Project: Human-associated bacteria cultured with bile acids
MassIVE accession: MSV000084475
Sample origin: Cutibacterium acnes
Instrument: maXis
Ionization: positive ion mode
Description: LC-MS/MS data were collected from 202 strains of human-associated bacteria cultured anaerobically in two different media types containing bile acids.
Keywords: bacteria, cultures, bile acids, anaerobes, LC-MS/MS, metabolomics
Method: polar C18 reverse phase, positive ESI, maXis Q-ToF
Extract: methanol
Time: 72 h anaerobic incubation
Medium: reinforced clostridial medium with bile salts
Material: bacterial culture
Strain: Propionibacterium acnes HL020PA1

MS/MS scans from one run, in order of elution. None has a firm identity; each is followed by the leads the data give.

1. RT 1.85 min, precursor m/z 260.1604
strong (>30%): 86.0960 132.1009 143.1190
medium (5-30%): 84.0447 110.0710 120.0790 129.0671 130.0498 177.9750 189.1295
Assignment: Likely formula C11H21N3O4 ([M+H]+, ion C11H22N3O4+).
Possible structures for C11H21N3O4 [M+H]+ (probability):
- Gly-Ala-Ile, CCC(C)C(NC(=O)C(C)NC(=O)CN)C(=O)O 0.06
- Ala-Gly-Ile, CCC(C)C(NC(=O)CNC(=O)C(C)N)C(=O)O 0.06
- Ala-Gly-Leu, CC(C)CC(NC(=O)CNC(=O)C(C)N)C(=O)O 0.03
- not listed 0.85
Assigned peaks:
- m/z 130.0498 C5H8NO3+
- m/z 110.0710 C5H8N3+
- m/z 86.0960 C5H12N+
- m/z 84.0447 C4H6NO+

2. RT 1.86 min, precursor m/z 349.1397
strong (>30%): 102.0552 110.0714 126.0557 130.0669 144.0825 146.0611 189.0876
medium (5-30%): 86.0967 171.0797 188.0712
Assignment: The ion is C17H21N2O6+. This scan alone may not settle the call.

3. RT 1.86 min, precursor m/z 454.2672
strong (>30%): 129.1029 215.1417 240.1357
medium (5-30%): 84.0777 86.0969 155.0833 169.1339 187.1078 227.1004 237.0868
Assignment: Likely formula C21H35N5O6 ([M+H]+, ion C21H36N5O6+). Class: Polypeptides. This scan alone may not settle the call.
Possible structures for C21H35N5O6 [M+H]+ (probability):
- CC(C)C(NC(=O)C1CCCN1C(=O)C(CCCCN)NC(=O)C1CCC(=O)N1)C(=O)O (in silico) 0.18
- not listed 0.82
Assigned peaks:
- m/z 237.0868 C11H13N2O4+
- m/z 187.1078 C8H15N2O3+
- m/z 169.1339 C9H17N2O+
- m/z 129.1029 C6H13N2O+
- m/z 86.0969 C5H12N+

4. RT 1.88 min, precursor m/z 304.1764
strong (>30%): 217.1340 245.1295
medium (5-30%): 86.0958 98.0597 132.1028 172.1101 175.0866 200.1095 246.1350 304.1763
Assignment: Likely N=C(N)NCCCC1NC(=O)C(Cc2ccccc2)NC1=O or a close isomer (C15H21N5O2, [M+H]+).
Possible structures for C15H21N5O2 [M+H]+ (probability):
- N=C(N)NCCCC1NC(=O)C(Cc2ccccc2)NC1=O 0.72
- not listed 0.28
Assigned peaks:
- m/z 304.1763 C15H22N5O2+ (precursor)
- m/z 245.1295 C14H17N2O2+ (loss of CH5N3)
- m/z 217.1340 C13H17N2O+ (loss of C2H5N3O)
- m/z 175.0866 C10H11N2O+
- m/z 132.1028 C6H14NO2+
- m/z 98.0597 C5H8NO+
- m/z 86.0958 C5H12N+

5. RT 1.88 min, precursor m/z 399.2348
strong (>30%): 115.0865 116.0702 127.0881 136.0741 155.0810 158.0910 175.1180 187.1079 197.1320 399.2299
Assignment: Fragments with one fitting formula: 116.0702 C5H10NO2+, 115.0865 C5H11N2O+. Candidate ion formulas, none certain: C17H31N6O5+ (score 0.28, explains 81%). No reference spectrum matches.

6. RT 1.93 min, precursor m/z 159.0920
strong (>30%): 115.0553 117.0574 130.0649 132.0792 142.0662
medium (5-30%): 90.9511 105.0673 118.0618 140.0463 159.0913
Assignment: The ion is C10H11N2+. This scan alone may not settle the call.

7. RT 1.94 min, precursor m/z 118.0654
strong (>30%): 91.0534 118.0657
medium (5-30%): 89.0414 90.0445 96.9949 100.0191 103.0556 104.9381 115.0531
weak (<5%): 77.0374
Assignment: The ion is C8H8N+. This scan alone may not settle the call.
Assigned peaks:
- m/z 118.0657 C8H8N+ (precursor)
- m/z 91.0534 C7H7+ (loss of HCN)

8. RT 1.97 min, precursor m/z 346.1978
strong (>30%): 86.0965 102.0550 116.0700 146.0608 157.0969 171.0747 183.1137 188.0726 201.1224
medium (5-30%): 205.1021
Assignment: Likely formula C15H27N3O6 ([M+H]+, ion C15H28N3O6+). This scan alone may not settle the call.
Assigned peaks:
- m/z 201.1224 C9H17N2O3+
- m/z 183.1137 C9H15N2O2+
- m/z 157.0969 C7H13N2O2+
- m/z 146.0608 C9H8NO+
- m/z 116.0700 C5H10NO2+
- m/z 102.0550 C4H8NO2+
- m/z 86.0965 C5H12N+

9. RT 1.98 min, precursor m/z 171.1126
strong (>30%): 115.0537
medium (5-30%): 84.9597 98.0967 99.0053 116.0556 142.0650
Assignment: Ion formula probably C8H15N2O2+. Some main peaks are unassigned, so the spectrum may be mixed.

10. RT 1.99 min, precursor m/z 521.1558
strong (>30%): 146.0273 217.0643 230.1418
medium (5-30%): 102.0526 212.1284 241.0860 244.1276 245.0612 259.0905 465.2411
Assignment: Ion formula probably C19H29N4O11S+.
Assigned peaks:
- m/z 259.0905 C14H15N2OS+
- m/z 245.0612 C5H13N2O9+
- m/z 244.1276 C16H20S+•
- m/z 230.1418 C14H18N2O+•
- m/z 212.1284 C11H18NO3+
- m/z 146.0273 C5H8NO2S+

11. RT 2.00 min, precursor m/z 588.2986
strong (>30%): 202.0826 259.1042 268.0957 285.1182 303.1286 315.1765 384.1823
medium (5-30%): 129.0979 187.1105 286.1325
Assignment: Ion formula probably C24H42N7O10+. This scan alone may not settle the call.
Assigned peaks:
- m/z 286.1325 C19H16N3+
- m/z 259.1042 C9H15N4O5+
- m/z 187.1105 C11H13N3+•

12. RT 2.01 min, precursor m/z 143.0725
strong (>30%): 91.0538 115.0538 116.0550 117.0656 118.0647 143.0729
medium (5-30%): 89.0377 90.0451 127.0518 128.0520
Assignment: Fragments with one fitting formula: 115.0538 C9H7+, 89.0377 C7H5+. Formula: undetermined. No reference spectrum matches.

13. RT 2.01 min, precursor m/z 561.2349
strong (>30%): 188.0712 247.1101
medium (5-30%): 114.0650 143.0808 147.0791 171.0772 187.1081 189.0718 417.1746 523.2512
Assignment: Likely phosphoramidon, CC(C)CC(NP(=O)(O)OC1OC(C)C(O)C(O)C1O)C(=O)NC(Cc1c[nH]c2ccccc12)C(=O)O or a close isomer (C23H34N3O10P, [M+NH4]+). This scan alone may not settle the call.
Possible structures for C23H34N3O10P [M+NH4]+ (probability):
- phosphoramidon, CC(C)CC(NP(=O)(O)OC1OC(C)C(O)C(O)C1O)C(=O)NC(Cc1c[nH]c2ccccc12)C(=O)O 0.40
- not listed 0.60
Assigned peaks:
- m/z 188.0712 C11H10NO2+
- m/z 187.1081 C8H15N2O3+
- m/z 143.0808 C6H11N2O2+

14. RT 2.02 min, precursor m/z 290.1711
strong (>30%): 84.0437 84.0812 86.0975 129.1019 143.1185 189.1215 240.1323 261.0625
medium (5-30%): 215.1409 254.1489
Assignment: Ion formula probably C12H24N3O5+.

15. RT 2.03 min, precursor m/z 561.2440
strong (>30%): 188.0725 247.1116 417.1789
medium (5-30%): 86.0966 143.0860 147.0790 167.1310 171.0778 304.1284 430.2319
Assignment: Fragments with one fitting formula: 143.0860 C11H11+, 86.0966 C5H12N+. Often a marker: 86.0966 (leucine or isoleucine immonium); isomers are possible. Formula: undetermined. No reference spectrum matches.

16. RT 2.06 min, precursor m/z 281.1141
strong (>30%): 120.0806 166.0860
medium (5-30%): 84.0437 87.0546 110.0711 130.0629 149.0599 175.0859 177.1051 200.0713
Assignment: [M+H]+ of C13H16N2O5; a weak lead is Asp-Phe, NC(CC(=O)O)C(=O)NC(Cc1ccccc1)C(=O)O or something close to it.
Possible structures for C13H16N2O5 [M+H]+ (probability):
- Asp-Phe, NC(CC(=O)O)C(=O)NC(Cc1ccccc1)C(=O)O 0.58
- H-phe-asp-oh, NC(Cc1ccccc1)C(=O)NC(CC(=O)O)C(=O)O 0.13
- beta-aspartyl-phenylalanine, NC(CC(=O)NC(Cc1ccccc1)C(=O)O)C(=O)O 0.05
- not listed 0.24
Assigned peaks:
- m/z 200.0713 C12H10NO2+ (loss of CH7NO3)
- m/z 175.0859 C10H11N2O+
- m/z 166.0860 C9H12NO2+
- m/z 149.0599 C9H9O2+
- m/z 120.0806 C8H10N+
- m/z 87.0546 C3H7N2O+
- m/z 84.0437 C4H6NO+

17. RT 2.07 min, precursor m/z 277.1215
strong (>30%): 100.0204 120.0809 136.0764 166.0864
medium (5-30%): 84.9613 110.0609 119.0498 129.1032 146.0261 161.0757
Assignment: Fragments with one fitting formula: 129.1032 C6H13N2O+, 120.0809 C8H10N+, 110.0609 C6H8NO+. Often a marker: 120.0809 (phenylalanine immonium); isomers are possible. Formula: undetermined. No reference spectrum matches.

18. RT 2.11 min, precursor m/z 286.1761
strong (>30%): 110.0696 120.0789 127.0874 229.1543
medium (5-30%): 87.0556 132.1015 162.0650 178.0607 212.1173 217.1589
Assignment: Likely formula C13H23N3O4 ([M+H]+, ion C13H24N3O4+). This scan alone may not settle the call.
Assigned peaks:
- m/z 229.1543 C11H21N2O3+ (loss of C2H3NO)
- m/z 132.1015 C6H14NO2+
- m/z 127.0874 C6H11N2O+
- m/z 87.0556 C3H7N2O+

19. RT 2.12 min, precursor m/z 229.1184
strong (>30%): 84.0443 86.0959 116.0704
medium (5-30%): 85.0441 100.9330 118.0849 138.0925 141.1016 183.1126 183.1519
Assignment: Likely formula C10H16N2O4 ([M+H]+, ion C10H17N2O4+). Class: Carboxylic acids and derivatives.
Assigned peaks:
- m/z 183.1126 C9H15N2O2+ (loss of CH2O2)
- m/z 141.1016 C7H13N2O+ (loss of C3H4O3)
- m/z 116.0704 C5H10NO2+
- m/z 86.0959 C5H12N+
- m/z 84.0443 C4H6NO+

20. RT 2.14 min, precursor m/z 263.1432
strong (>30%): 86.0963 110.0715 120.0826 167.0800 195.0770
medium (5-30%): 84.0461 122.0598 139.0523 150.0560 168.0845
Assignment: Ion formula probably C11H23N2O3S+. This scan alone may not settle the call.

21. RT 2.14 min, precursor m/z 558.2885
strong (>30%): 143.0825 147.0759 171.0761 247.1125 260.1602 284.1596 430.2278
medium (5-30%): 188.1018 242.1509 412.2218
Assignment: Likely formula C23H39N7O9 ([M+H]+, ion C23H40N7O9+). This scan alone may not settle the call.
Assigned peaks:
- m/z 284.1596 C13H22N3O4+
- m/z 247.1125 C18H15O+
- m/z 242.1509 C11H20N3O3+
- m/z 171.0761 C7H11N2O3+
- m/z 147.0759 C5H11N2O3+

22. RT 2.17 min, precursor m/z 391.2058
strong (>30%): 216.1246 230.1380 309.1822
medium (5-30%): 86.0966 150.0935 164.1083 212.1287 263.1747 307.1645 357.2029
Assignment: Likely formula C17H30N2O8 ([M+H]+, ion C17H31N2O8+). This scan alone may not settle the call.
Possible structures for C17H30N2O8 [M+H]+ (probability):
- CC(C)CC(NCC(=O)C(O)C(O)C(O)CO)C(=O)N1CCCC1C(=O)O (in silico) 0.13
- not listed 0.87
Assigned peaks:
- m/z 309.1822 C16H25N2O4+ (loss of CH6O4)
- m/z 307.1645 C16H23N2O4+ (loss of CH8O4)
- m/z 263.1747 C15H23N2O2+
- m/z 230.1380 C11H20NO4+
- m/z 212.1287 C11H18NO3+
- m/z 86.0966 C5H12N+

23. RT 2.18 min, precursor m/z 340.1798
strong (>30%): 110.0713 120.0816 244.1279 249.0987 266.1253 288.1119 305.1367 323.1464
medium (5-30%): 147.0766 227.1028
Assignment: Fragments with one fitting formula: 120.0816 C8H10N+. Often a marker: 120.0816 (phenylalanine immonium); isomers are possible. Formula: undetermined. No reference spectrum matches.

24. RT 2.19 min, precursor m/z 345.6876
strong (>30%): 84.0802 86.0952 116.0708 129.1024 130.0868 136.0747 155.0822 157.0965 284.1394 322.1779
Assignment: Fragments with one fitting formula: 130.0868 C6H12NO2+, 129.1024 C6H13N2O+, 116.0708 C5H10NO2+, 84.0802 C5H10N+. Often a marker: 84.0802 (lysine or pipecolate immonium); isomers are possible. Formula: undetermined. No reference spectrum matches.

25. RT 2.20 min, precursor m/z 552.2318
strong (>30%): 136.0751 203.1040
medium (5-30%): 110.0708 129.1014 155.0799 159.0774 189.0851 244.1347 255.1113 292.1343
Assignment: Likely formula C24H33N5O10 ([M+H]+, ion C24H34N5O10+). This scan alone may not settle the call.
Possible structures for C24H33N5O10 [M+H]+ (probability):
- CC(NC(=O)C(N)CC(=O)O)C(=O)NC(Cc1ccc(O)cc1)C(=O)N1CCCC1C(=O)NC(CO)C(=O)O 0.44
- not listed 0.56
Assigned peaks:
- m/z 292.1343 C19H18NO2+
- m/z 203.1040 C11H13N3O+•
- m/z 155.0799 C5H9N5O+•
- m/z 136.0751 C8H10NO+
- m/z 129.1014 C6H13N2O+
- m/z 110.0708 C5H8N3+

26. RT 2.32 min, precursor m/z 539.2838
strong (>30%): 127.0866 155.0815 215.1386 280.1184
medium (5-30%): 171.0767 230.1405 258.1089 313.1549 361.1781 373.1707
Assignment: Likely formula C24H38N6O8 ([M+H]+, ion C24H39N6O8+).
Possible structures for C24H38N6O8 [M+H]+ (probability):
- CC(C)C(NC(=O)C1CCCN1C(=O)CNC(=O)C1CC(O)CN1C(=O)C1CCCN1C(=O)CN)C(=O)O (in silico) 0.12
- not listed 0.88
Assigned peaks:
- m/z 373.1707 C15H25N4O7+
- m/z 361.1781 C22H23N3O2+•
- m/z 313.1549 C18H21N2O3+
- m/z 258.1089 C10H16N3O5+
- m/z 230.1405 C12H16N5+
- m/z 215.1386 C10H19N2O3+
- m/z 171.0767 C7H11N2O3+
- m/z 155.0815 C7H11N2O2+
- m/z 127.0866 C6H11N2O+

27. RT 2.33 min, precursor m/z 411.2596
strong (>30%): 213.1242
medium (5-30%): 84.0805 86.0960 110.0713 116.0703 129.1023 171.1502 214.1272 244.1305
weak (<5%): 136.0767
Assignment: Likely CC(C)C(N)C(=O)NC(C(=O)N1CCCC1C(=O)N1CCCC1C(=O)O)C(C)C or a close isomer (C20H34N4O5, [M+H]+).
Possible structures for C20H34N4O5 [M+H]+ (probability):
- CC(C)C(N)C(=O)NC(C(=O)N1CCCC1C(=O)N1CCCC1C(=O)O)C(C)C 0.74
- not listed 0.26
Assigned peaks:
- m/z 213.1242 C10H17N2O3+
- m/z 129.1023 C6H13N2O+
- m/z 116.0703 C5H10NO2+
- m/z 110.0713 C5H8N3+
- m/z 86.0960 C5H12N+
- m/z 84.0805 C5H10N+

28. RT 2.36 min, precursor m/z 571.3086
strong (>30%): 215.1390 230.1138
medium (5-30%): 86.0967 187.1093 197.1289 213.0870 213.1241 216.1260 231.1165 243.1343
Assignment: Ion formula probably C25H43N6O9+.
Possible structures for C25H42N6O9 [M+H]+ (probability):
- CCC(C)C(NC(=O)C(N)CCC(=O)O)C(=O)NC(C(=O)N1CCCC1C(=O)NC(CC(N)=O)C(=O)O)C(C)C 0.29
- not listed 0.71
Assigned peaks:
- m/z 230.1138 C9H16N3O4+
- m/z 215.1390 C10H19N2O3+
- m/z 213.1241 C10H17N2O3+
- m/z 197.1289 C10H17N2O2+
- m/z 86.0967 C5H12N+

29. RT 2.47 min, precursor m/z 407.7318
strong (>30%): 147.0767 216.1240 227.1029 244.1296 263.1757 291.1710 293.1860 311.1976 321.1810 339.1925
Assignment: Formula: undetermined. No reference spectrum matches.

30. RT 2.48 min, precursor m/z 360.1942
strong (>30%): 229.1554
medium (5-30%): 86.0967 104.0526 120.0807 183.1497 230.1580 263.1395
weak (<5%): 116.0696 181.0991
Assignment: Likely formula C16H29N3O4S ([M+H]+, ion C16H30N3O4S+).
Possible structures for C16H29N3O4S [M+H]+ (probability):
- Met-Pro-Ile, CCC(C)C(NC(=O)C1CCCN1C(=O)C(N)CCSC)C(=O)O 0.26
- Met-Pro-Leu, CSCCC(N)C(=O)N1CCCC1C(=O)NC(CC(C)C)C(=O)O 0.21
- not listed 0.53
Assigned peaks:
- m/z 263.1395 C14H19N2O3+ (loss of C2H11NOS)
- m/z 229.1554 C11H21N2O3+
- m/z 183.1497 C10H19N2O+
- m/z 120.0807 C8H10N+
- m/z 116.0696 C5H10NO2+
- m/z 104.0526 C4H10NS+
- m/z 86.0967 C5H12N+

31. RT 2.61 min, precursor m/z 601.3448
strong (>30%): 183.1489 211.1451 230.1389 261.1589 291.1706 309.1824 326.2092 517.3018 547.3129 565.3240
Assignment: Likely formula C28H48N4O10 ([M+H]+, ion C28H49N4O10+).
Assigned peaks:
- m/z 565.3240 C28H45N4O8+ (loss of 2 H2O)
- m/z 547.3129 C28H43N4O7+ (loss of 3 H2O)
- m/z 309.1824 C16H25N2O4+
- m/z 291.1706 C16H23N2O3+
- m/z 261.1589 C15H21N2O2+
- m/z 230.1389 C11H20NO4+
- m/z 211.1451 C11H19N2O2+
- m/z 183.1489 C10H19N2O+

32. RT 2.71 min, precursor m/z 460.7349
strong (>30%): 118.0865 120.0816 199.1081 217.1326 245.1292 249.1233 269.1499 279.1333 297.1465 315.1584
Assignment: Fragments with one fitting formula: 120.0816 C8H10N+, 118.0865 C5H12NO2+. Often a marker: 120.0816 (phenylalanine immonium); isomers are possible. Formula: undetermined. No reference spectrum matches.

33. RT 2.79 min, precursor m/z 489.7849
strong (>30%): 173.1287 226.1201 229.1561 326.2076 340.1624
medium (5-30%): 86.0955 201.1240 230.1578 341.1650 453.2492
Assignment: Fragments with one fitting formula: 86.0955 C5H12N+. Often a marker: 86.0955 (leucine or isoleucine immonium); isomers are possible. Formula: undetermined. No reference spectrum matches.

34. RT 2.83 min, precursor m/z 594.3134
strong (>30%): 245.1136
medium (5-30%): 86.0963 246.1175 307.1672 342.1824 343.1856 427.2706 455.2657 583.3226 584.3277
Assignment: Fragments with one fitting formula: 86.0963 C5H12N+. Formula: undetermined. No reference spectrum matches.
